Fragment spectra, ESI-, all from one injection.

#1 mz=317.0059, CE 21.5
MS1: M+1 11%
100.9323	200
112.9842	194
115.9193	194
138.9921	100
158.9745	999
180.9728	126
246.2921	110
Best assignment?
Likely inorganic or metal-containing ion. Retention 1773 s.

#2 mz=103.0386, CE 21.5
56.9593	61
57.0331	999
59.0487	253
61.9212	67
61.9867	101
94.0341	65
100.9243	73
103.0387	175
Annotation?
Neutral losses: CO2 to 59.0487, CH2O2 to 57.0331. No formula scored well. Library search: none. Retention 1774 s.

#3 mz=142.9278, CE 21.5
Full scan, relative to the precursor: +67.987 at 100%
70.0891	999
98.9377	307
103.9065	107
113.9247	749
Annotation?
Likely inorganic or metal-containing ion. A better scan would help confirm this. Retention 1773 s.

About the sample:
Species: Solanum lycopersicum
Instrument: Thermo Q Exactive Plus Orbitrap
Treatment: control (no waterlogging)
Material: roots
Method: C30 reversed phase, negative mode
Strain: Moneymaker
Extract: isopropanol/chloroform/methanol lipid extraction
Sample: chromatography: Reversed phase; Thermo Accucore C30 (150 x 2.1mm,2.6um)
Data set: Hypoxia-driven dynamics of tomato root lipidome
